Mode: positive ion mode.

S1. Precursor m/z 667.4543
109.099 <2>
121.104 <2>
317.207 <2> = C18H30NaO3+
331.192 <3>
333.205 <31> = C20H29O4+
334.208 <5>
335.255 <2> = C19H36NaO3+
345.235 <4>
389.229 <8>
441.375 <3>
664.432 <2>
664.486 <4>
665.440 <11>
667.455 <100> = precursor
Annotation: Best ion formula, uncertain: C39H64NaO7+. This scan alone may not settle the call. RT = 10.7 min

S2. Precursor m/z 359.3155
83.085 <16> = C6H11+
85.100 <7> = C6H13+
95.085 <11> = C7H11+
97.101 <14> = C7H13+
109.101 <17> = C8H13+
111.116 <5> = C8H15+
123.115 <11>
137.135 <12>
155.179 <6> = C11H23+
267.268 <51> = C18H35O+
268.275 <14>
285.282 <11>
341.305 <100> = C21H41O3+
342.312 <20>
Annotation: Probably MG 18:0, C21H42O4, as [M+H]+. RT = 10.3 min

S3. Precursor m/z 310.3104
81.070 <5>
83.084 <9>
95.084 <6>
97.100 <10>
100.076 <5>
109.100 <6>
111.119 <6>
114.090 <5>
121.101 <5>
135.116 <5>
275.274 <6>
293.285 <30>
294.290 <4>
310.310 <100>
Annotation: Composition C20H40NO+; not identified further. RT = 10.3 min

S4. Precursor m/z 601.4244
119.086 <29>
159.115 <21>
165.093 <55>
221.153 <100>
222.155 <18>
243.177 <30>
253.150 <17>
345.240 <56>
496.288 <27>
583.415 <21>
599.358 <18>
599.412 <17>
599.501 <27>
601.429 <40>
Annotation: Best ion formula, uncertain: C40H57O4+. RT = 10.5 min

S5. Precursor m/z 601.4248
119.085 <15> = C9H11+
121.100 <11> = C9H13+
133.100 <18> = C10H13+
145.101 <25> = C11H13+
147.080 <13> = C10H11O+
157.101 <11> = C12H13+
159.117 <16>
165.090 <41> = C10H13O2+
203.144 <14>
221.154 <100>
222.156 <18>
583.414 <27> = C40H55O3+
584.414 <13>
601.425 <42> = precursor
Annotation: Composition C40H57O4+; not identified further. Class: Prenol lipids. RT = 10.4 min

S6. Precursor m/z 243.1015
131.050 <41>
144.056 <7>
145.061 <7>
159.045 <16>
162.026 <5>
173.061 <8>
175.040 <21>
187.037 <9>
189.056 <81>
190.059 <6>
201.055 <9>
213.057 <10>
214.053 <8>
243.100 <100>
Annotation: Composition C15H15O3+; not identified further. This scan alone may not settle the call. RT = 10.2 min

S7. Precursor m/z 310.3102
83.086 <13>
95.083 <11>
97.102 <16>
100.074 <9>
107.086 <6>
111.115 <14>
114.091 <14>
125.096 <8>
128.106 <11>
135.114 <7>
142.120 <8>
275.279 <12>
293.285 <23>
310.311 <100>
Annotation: Low-mass fragments fit 83.086 C6H11+. RT = 10.3 min

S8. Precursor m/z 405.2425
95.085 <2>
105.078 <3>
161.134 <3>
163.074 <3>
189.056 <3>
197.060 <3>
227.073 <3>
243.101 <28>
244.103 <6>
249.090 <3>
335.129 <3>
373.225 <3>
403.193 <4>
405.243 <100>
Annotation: Low-mass fragments fit 95.085 C7H11+. RT = 10.4 min

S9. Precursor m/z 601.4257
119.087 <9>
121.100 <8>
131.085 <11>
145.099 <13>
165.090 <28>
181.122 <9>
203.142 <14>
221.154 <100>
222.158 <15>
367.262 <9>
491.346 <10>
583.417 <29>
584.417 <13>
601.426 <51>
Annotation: Composition C40H57O4+; not identified further. This scan alone may not settle the call. RT = 10.5 min

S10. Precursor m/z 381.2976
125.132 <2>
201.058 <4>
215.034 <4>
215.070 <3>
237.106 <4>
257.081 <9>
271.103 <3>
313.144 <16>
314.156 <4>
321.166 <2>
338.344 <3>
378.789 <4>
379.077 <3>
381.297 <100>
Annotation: Composition C21H42NaO4+; not identified further. Another ion of the same compound would help confirm this. RT = 10.3 min

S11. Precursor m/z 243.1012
128.063 <10>
131.049 <38> = C9H7O+
132.051 <12>
155.061 <10>
159.042 <17> = C10H7O2+
173.059 <18> = C11H9O2+
175.037 <20>
185.060 <12> = C12H9O2+
187.039 <35> = C11H7O3+
189.054 <89> = C11H9O3+
201.054 <24> = C12H9O3+
203.065 <14>
213.058 <10>
243.101 <100> = precursor
Annotation: Composition C15H15O3+; not identified further. This scan alone may not settle the call. RT = 10.1 min.
Structure candidates, most likely first: 0.30 Auraptenol, C=C(C)C(O)Cc1c(OC)ccc2ccc(=O)oc12 as [M+H-H2O]+ | 0.15 Micromarin F, COc1ccc2ccc(=O)oc2c1CC=C(C)CO as [M+H-H2O]+ | 0.06 Meranzin, COc1ccc2ccc(=O)oc2c1CC(O)C(C)(C)O as [M+H-2H2O]+ | 0.05 7-methoxy-8-[(1Z,3E)-penta-1,3-dienyl]chromen-2-one, CC=CC=Cc1c(OC)ccc2ccc(=O)oc12 as [M+H]+ | 0.44 none of these

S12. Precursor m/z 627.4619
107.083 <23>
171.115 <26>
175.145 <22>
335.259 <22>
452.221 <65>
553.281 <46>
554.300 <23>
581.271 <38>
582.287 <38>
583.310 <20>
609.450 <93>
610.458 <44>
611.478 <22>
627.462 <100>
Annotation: Best ion formula, uncertain: C39H63O6+. Much of the strong signal is not assigned to this ion. RT = 10.7 min

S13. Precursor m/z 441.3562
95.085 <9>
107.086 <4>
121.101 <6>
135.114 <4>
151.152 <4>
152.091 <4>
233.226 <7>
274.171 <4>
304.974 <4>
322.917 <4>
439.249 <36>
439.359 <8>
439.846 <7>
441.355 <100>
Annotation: Best ion formula, uncertain: C24H50NaO5+. Another ion of the same compound would help confirm this. RT = 10.6 min

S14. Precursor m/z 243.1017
131.050 <28>
134.072 <8>
143.051 <11>
145.064 <8> = C10H9O+
148.045 <8>
159.044 <20> = C10H7O2+
171.042 <8>
173.060 <14>
175.039 <8> = C10H7O3+
189.055 <94> = C11H9O3+
190.063 <12>
201.060 <23>
211.074 <10> = C14H11O2+
243.102 <100> = precursor
Annotation: Composition C15H15O3+; not identified further. Class: Coumarins and derivatives. This scan alone may not settle the call. RT = 10.2 min.
Structure candidates, most likely first: 0.09 Auraptenol, C=C(C)C(O)Cc1c(OC)ccc2ccc(=O)oc12 as [M+H-H2O]+ | 0.04 Meranzin, COc1ccc2ccc(=O)oc2c1CC(O)C(C)(C)O as [M+H-2H2O]+ | 0.87 none of these

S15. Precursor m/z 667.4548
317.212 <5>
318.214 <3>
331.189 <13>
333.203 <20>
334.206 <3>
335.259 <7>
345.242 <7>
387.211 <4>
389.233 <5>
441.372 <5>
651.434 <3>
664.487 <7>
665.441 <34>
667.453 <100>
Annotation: Best ion formula, uncertain: C39H64NaO7+. This scan alone may not settle the call. RT = 10.7 min

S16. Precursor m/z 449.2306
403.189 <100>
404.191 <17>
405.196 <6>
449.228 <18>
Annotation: Best ion formula, uncertain: C26H34NaO5+. Another ion of the same compound would help confirm this. RT = 10.2 min

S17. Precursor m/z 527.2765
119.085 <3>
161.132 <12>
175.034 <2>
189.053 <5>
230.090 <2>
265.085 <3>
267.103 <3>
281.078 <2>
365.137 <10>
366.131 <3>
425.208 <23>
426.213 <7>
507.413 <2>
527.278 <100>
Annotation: Low-mass fragments fit 161.132 C12H17+, 119.085 C9H11+. RT = 10.2 min

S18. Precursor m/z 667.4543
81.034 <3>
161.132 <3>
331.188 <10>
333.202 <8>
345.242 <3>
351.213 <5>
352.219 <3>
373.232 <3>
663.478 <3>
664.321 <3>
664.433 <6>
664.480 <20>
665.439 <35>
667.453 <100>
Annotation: Best ion formula, uncertain: C39H64NaO7+. This scan alone may not settle the call. RT = 10.6 min

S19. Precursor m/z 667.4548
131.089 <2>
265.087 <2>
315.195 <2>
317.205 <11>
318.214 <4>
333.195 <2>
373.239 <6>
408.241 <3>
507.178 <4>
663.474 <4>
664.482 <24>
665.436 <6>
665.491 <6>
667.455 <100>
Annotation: Best ion formula, uncertain: C39H64NaO7+. This scan alone may not settle the call. RT = 10.6 min

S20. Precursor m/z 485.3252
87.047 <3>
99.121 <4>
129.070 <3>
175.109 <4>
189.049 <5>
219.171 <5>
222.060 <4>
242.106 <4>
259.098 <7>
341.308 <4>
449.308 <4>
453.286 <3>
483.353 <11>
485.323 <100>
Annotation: Unassigned. RT = 10.4 min

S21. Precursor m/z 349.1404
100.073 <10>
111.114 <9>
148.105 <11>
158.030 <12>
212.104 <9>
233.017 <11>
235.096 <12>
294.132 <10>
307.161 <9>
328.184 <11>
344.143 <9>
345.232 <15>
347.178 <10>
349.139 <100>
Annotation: Best ion formula, uncertain: C20H22NaO4+. This scan alone may not settle the call. RT = 10.5 min

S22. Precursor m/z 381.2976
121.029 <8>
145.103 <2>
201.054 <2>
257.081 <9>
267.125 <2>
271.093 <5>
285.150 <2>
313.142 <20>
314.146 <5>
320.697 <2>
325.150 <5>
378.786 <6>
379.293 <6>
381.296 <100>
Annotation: Composition C21H42NaO4+; not identified further. Another ion of the same compound would help confirm this. RT = 10.3 min

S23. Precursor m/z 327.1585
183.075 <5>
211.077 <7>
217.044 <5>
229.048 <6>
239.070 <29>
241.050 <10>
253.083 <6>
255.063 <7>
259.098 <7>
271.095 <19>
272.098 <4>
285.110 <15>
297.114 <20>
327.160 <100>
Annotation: Mass differences fit C3H6 to 285.110, C4H8 to 271.095. RT = 10.5 min

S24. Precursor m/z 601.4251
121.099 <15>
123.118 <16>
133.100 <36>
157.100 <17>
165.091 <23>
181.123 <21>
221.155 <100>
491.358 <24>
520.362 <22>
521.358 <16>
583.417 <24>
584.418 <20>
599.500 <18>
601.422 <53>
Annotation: Composition C40H57O4+; not identified further. This scan alone may not settle the call. RT = 10.5 min

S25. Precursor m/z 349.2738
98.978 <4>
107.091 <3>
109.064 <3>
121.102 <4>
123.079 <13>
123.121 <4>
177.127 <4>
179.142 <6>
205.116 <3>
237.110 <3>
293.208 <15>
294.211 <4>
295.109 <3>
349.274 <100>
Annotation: Best ion formula, uncertain: C22H37O3+. RT = 10.2 min

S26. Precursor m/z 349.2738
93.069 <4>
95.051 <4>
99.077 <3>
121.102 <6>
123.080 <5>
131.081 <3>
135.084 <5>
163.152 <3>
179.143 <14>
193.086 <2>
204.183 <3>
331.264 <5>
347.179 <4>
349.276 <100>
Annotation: Low-mass fragments fit 131.081 C5H11N2O2+, 123.080 C8H11O+, 93.069 C7H9+. RT = 10.2 min

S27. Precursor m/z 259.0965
189.054 <4> = C11H9O3+
201.055 <5>
202.084 <1>
205.049 <5> = C11H9O4+
213.055 <3> = C13H9O3+
217.050 <7>
217.084 <1> = C13H13O3+
227.071 <6>
228.074 <2>
229.049 <19> = C13H9O4+
230.055 <3>
243.062 <4>
244.073 <6> = C14H12O4+•
259.097 <100> = precursor
Annotation: Best ion formula, uncertain: C15H15O4+. Possibly formed in the source. RT = 10.2 min

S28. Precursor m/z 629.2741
117.092 <9>
275.198 <10>
333.240 <7>
353.129 <8>
495.178 <8> = C30H24N4NaO2+
510.199 <9>
526.326 <17>
539.240 <100>
540.246 <57>
541.244 <13>
585.288 <43>
586.282 <30>
626.449 <8>
629.279 <43>
Annotation: Best ion formula, uncertain: C36H38N4NaO5+. This scan alone may not settle the call. RT = 10.2 min

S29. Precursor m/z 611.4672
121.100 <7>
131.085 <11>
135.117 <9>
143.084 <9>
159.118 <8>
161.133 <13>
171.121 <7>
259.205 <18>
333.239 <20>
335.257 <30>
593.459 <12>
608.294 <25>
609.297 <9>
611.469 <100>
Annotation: Low-mass fragments fit 161.133 C12H17+, 131.085 C10H11+. RT = 10.3 min

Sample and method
Species: Citrus sinensis
Mass spectrometer: maXis 4G
Study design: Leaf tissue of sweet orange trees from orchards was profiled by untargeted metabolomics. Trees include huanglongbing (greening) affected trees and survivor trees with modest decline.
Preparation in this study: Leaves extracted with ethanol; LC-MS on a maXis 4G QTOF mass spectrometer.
Method: maXis 4G LC-MS
Material: leaf
Extract: ethanol
Project: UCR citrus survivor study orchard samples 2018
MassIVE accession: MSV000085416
